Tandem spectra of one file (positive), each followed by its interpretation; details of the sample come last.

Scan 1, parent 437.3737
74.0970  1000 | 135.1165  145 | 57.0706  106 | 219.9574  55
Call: Formula candidates: C26H49N2O3+, score 0.52. If right, neutral C26H48N2O3, [M+H]+. Assuming C26H49N2O3+: assigned ions: 135.1165 C10H15+, 74.0970 C4H12N+, 57.0706 C4H9+. Observed at 6.9 min.

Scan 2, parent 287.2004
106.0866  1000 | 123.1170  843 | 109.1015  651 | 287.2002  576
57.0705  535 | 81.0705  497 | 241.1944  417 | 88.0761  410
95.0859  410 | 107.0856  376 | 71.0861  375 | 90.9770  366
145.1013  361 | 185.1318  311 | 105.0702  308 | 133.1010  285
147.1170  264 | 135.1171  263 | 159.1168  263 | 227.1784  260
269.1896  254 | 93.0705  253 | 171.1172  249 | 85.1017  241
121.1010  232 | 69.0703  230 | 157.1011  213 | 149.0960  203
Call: Losses from the precursor: H2O to 269.1896, CH2O2 to 241.1944. Fragments with one fitting formula: 171.1172 C13H15+, 159.1168 C12H15+, 157.1011 C12H13+, 149.0960 C10H13O+, 147.1170 C11H15+, 145.1013 C11H13+, 135.1171 C10H15+, 123.1170 C9H15+, 109.1015 C8H13+, 107.0856 C8H11+, 105.0702 C8H9+, 95.0859 C7H11+, 93.0705 C7H9+, 85.1017 C6H13+, 81.0705 C6H9+, 71.0861 C5H11+, 69.0703 C5H9+. Observed at 6.9 min.

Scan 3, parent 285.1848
285.1850  1000 precursor | 106.0866  419 | 59.0498  325 C3H7O+ | 239.1793  319 C18H23+ (CH2O2 lost)
267.1738  314 | 123.1169  292 C9H15+ | 218.0533  252 | 57.0707  233 C4H9+
109.1013  217 C8H13+ | 95.0859  216 C7H11+ | 227.1427  215 C16H19O+ (C3H6O lost) | 88.0762  206
197.1319  200 | 81.0704  197 C6H9+ | 107.0857  180 C8H11+ | 163.0753  178 C10H11O2+
133.1010  177 | 71.0860  166 C5H11+ | 225.1264  155 | 90.9769  155
105.0703  153 C8H9+ | 121.1013  147 | 145.1013  142 C11H13+ | 93.0700  140 C7H9+
69.0703  136 C5H9+ | 159.1163  131 C12H15+ | 227.1789  131 | 169.1010  130 C13H13+
Call: The ion is C19H25O2+. Observed at 6.9 min.

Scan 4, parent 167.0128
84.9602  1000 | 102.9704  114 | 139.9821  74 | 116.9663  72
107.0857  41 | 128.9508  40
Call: Likely inorganic or metal-containing ion. Observed at 6.9 min.

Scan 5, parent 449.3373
74.0970  1000 C4H12N+ | 271.2056  407 C19H27O+ | 201.1643  289 C15H21+ | 217.9675  120
199.1475  120 | 272.2084  114 | 57.0704  91 C4H9+ | 253.1946  71
376.2464  70 | 60.0450  64 C2H6NO+ | 197.1314  63 | 71.0496  53 C4H7O+
202.1661  53 | 317.2092  51 | 109.1012  51 C8H13+ | 393.2788  49
135.1165  45 C10H15+
Call: Best ion formula, uncertain: C26H45N2O4+. This ion alone may not settle the call. Observed at 6.9 min.

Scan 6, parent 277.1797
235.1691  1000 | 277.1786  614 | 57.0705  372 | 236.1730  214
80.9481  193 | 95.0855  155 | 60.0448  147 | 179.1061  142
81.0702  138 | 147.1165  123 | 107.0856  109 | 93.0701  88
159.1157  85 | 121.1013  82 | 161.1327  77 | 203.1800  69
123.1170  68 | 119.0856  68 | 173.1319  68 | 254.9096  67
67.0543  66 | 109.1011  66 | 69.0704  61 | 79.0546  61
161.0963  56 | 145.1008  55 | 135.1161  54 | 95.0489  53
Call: Losses from the precursor: C2H2O to 235.1691. Fragments with one fitting formula: 161.1327 C12H17+, 123.1170 C9H15+, 119.0856 C9H11+, 109.1011 C8H13+, 107.0856 C8H11+, 95.0855 C7H11+, 93.0701 C7H9+, 81.0702 C6H9+, 79.0546 C6H7+, 69.0704 C5H9+, 67.0543 C5H7+, 60.0448 C2H6NO+, 57.0705 C4H9+. Observed at 6.9 min.

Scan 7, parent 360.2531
135.0805  1000 C9H11O+ | 301.2155  673 | 74.0971  550 C4H12N+ | 107.0857  367 C8H11+
109.1011  343 C8H13+ | 147.1170  320 C11H15+ | 135.1171  292 C10H15+ | 121.1013  287
133.1016  271 | 283.2042  271 | 95.0856  249 C7H11+ | 255.2095  218
81.0702  207 C6H9+ | 123.1165  207 C9H15+ | 151.1114  207 C10H15O+ | 119.0854  193 C9H11+
88.0218  185 | 175.1112  173 C12H15O+ | 93.0701  170 C7H9+ | 60.0449  161 C2H6NO+
193.1219  140 C12H17O2+ | 163.1112  140 C11H15O+ | 105.0701  138 C8H9+ | 360.2527  138 precursor
90.9769  135 | 136.0836  132 | 302.2173  118 | 145.1004  105
Call: Ion C22H34NO3+, likely [M+H]+ of C22H33NO3; structure open. Observed at 6.9 min.

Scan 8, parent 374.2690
74.0970  1000 C4H12N+ | 57.0706  156 C4H9+ | 60.0450  132 C2H6NO+ | 255.2112  111 C19H27+
119.0854  86 C9H11+ | 147.1168  84 C11H15+ | 107.0859  73 C8H11+ | 199.1485  67 C15H19+
253.1970  63 | 163.1118  62 C11H15O+ | 201.1640  61 C15H21+ | 159.1170  60 C12H15+
303.3337  60 | 105.0692  59 C8H9+ | 121.1018  58 | 95.0851  57 C7H11+
135.1169  55 C10H15+ | 367.9731  54 | 161.0974  51 C11H13O+ | 260.1759  51
123.8582  50 | 140.0485  50 | 321.7371  49 | 161.1320  49 C12H17+
Call: [M+H]+ of C23H35NO3; a weak lead is CC(=O)OC1CCC2(C)C(CCC3C4CC=C(C(C)=NO)C4(C)CCC32)C1 or something close to it. Class: Steroids and steroid derivatives. Observed at 6.9 min.
Chance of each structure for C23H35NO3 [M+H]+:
- CC(=O)NC1CCC2C3CC=C4CC(OC(C)=O)CCC4(C)C3CCC12C, p=17%
- CC(=O)OC1CCC2(C)C(CCC3C4CC=C(C(C)=NO)C4(C)CCC32)C1, p=11%
- CC12CCC(O)CC1CCC1C2CCC2(C)C3CCC12OC1NC(=O)CC13, p=4%
- CC(=O)N(C(C)=O)C1CCC2(C)C(CCC3C4CCC(=O)C4(C)CCC32)C1 (in silico), p=3%
- not listed, p=65%

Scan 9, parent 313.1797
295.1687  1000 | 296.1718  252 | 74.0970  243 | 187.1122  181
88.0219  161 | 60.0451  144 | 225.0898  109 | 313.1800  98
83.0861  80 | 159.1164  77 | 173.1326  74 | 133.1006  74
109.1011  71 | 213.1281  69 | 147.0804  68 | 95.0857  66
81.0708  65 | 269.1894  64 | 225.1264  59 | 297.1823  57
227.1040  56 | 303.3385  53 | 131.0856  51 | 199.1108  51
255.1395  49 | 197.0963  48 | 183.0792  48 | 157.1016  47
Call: The ion is C20H25O3+. Observed at 6.9 min.

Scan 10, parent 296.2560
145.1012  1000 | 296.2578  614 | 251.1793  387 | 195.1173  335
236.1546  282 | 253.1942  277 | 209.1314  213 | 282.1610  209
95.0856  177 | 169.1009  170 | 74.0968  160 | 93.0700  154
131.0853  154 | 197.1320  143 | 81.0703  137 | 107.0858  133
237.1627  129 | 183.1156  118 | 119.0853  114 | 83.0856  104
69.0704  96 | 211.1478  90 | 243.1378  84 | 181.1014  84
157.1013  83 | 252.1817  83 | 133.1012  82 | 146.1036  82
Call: The ion is C16H35NNaO2+. This ion alone may not settle the call. Observed at 7.0 min.

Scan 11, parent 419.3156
74.0970  1000 | 71.0861  550 C5H11+ | 57.0705  391 C4H9+ | 149.0233  320 C8H5O3+
85.1019  280 C6H13+ | 219.2187  233 | 80.9485  120 | 303.3234  61
81.0704  52 C6H9+ | 331.1957  51 | 121.1010  47 | 69.9501  44
330.3311  43
Call: Ion C26H43O4+, likely [M+H]+ of C26H42O4; structure open. Observed at 7.0 min.
Chance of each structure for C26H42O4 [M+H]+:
- Diisononyl phthalate, CC(C)CCCCCCOC(=O)c1ccccc1C(=O)OCCCCCCC(C)C, p=30%
- Bis(3,5,5-trimethylhexyl) phthalate, CC(CCOC(=O)c1ccccc1C(=O)OCCC(C)CC(C)(C)C)CC(C)(C)C, p=6%
- CC(C)CCCCCCCOC(=O)c1ccccc1C(=O)OCCCCCC(C)C, p=3%
- not listed, p=61%

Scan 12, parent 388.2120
74.0971  1000 C4H12N+ | 311.1631  596 | 269.1896  451 | 60.0452  317 C2H6NO+
328.1896  271 | 329.2085  229 | 241.1951  190 C18H25+ | 312.1661  153
213.1638  137 C16H21+ | 283.1693  134 C19H23O2+ | 201.1272  131 C14H17O+ | 224.0794  128
149.0240  128 C8H5O3+ | 241.0863  127 C15H13O3+ | 187.1120  108 C13H15O+ | 293.1536  105 C20H21O2+ (C2H9NO3 lost)
69.0704  101 C5H9+ | 57.0706  99 C4H9+ | 273.2205  95 | 253.1951  95 C19H25+
329.1704  94 | 95.0861  91 C7H11+ | 173.1322  91 C13H17+ | 109.1014  87 C8H13+
310.1802  86 C20H24NO2+ (C2H6O3 lost) | 161.1323  78 C12H17+ | 121.1015  76 | 89.0604  73
Call: Best ion formula, uncertain: C22H30NO5+. Observed at 7.0 min.

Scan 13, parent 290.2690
290.2687  1000 precursor | 242.2478  670 C15H32NO+ (CH4O2 lost) | 88.0762  210 C4H10NO+ | 74.0606  170 C3H8NO+
122.0814  127 C4H12NO3+ | 56.0502  123 C3H6N+ | 243.2509  113 | 58.0658  111 C3H8N+
57.0706  99 C4H9+ | 118.0866  78 C5H12NO2+ | 71.0861  59 C5H11+ | 60.0450  32 C2H6NO+
85.1014  31 C6H13+ | 86.0603  31 C4H8NO+ | 272.2585  28 C16H34NO2+ (H2O lost)
Call: Ion C16H36NO3+, likely [M+H]+ of C16H35NO3; structure open. Class: Organonitrogen compounds. Observed at 7.0 min.
Chance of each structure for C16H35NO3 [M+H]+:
- N,N-bis(2-hydroxyethyl)dodecan-1-amine oxide, CCCCCCCCCCCC[N+]([O-])(CCO)CCO, p=49%
- not listed, p=51%

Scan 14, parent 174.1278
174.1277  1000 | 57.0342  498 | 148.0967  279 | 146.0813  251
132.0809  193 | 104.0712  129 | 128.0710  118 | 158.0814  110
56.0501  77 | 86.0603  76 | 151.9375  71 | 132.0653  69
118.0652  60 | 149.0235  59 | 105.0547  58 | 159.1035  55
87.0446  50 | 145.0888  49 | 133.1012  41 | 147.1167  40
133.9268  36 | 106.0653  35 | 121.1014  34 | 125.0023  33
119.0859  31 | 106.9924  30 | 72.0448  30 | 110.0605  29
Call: Best ion formula, uncertain: C12H16N+. Observed at 7.1 min.

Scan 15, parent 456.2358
147.0805  1000 C10H11O+ | 397.1982  565 | 456.2347  325 precursor | 74.0970  315 C4H12N+
161.0962  226 C11H13O+ | 121.1015  143 | 398.2017  126 | 148.0838  104
119.0855  77 C9H11+ | 91.0546  65 C7H7+ | 133.1009  60 | 93.0702  60 C7H9+
105.0699  47 C8H9+ | 60.0450  46 C2H6NO+ | 385.1989  43 C21H30NaO5+ (C3H5NO lost) | 135.1166  42 C10H15+
414.2227  40
Call: Best ion formula, uncertain: C24H35NNaO6+. This ion alone may not settle the call. Observed at 7.1 min.

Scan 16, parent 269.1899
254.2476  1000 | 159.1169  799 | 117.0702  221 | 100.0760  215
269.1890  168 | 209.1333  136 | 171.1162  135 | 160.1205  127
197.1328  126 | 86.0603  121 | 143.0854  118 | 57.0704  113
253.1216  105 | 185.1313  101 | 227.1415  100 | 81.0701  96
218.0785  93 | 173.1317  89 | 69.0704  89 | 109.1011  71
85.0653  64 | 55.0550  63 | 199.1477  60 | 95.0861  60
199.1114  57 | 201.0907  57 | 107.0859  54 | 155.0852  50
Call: The ion is C19H25O+. This scan alone may not settle the call. Observed at 7.2 min.

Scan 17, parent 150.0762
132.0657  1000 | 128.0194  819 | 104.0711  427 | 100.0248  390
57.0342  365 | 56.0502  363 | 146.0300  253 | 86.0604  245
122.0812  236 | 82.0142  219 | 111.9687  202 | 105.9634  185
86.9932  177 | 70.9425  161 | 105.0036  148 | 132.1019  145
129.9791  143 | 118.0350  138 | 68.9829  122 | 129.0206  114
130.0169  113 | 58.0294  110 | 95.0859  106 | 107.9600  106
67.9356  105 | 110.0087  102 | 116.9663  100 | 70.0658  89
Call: Ion C5H12NO4+, likely [M+H]+ of C5H11NO4; structure open. Much of the strong signal is not assigned to this ion. Observed at 7.2 min.

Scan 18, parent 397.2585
129.0911  1000 C7H13O2+ | 83.0861  354 C6H11+ | 111.0808  149 C7H11O+ | 338.1868  146
147.1168  112 C11H15+ | 159.1170  101 C12H15+ | 333.2423  98 C21H33O3+ (CH2O2 + H2O lost) | 74.0970  91
81.0704  91 C6H9+ | 130.0945  91 | 191.1431  90 C13H19O+ | 173.1327  89 C13H17+
161.1324  88 C12H17+ | 69.0705  86 C5H9+ | 273.2213  84 C19H29O+ | 145.1011  81 C11H13+
289.2166  80 C19H29O2+ | 291.2319  79 C19H31O2+ | 95.0859  72 C7H11+ | 163.1483  68 C12H19+
149.1326  66 C11H17+ | 60.0451  66 | 55.0549  64 C4H7+ | 255.2105  56 C19H27+
339.1816  52 C18H27O6+ (C4H10 lost) | 229.1953  47 C17H25+ | 203.1430  47 C14H19O+ | 105.0699  46 C8H9+
Call: Best ion formula, uncertain: C22H37O6+. Observed at 7.2 min.

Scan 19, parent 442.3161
74.0971  1000 C4H12N+ | 219.1611  331 | 62.9824  330 | 129.0909  201 C7H13O2+
424.2126  185 | 333.2445  107 | 133.1011  100 | 83.0860  90 C6H11+
303.3250  90 | 109.1011  84 C8H13+ | 131.8603  76 | 73.0472  72
59.8861  72 | 60.0450  72 C2H6NO+
Call: Best ion formula, uncertain: C24H44NO6+. This scan alone may not settle the call. Observed at 7.2 min.

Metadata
Source given for the study: environmental samples
Acquired on: Q Exactive HF
Preparation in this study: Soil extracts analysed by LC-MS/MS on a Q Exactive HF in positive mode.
Material: forest soil
Setting: forest
Method: positive mode LC-MS/MS, Q Exactive HF
Data set: Tuebingen Forest Soil Meta-Metabolome
Repository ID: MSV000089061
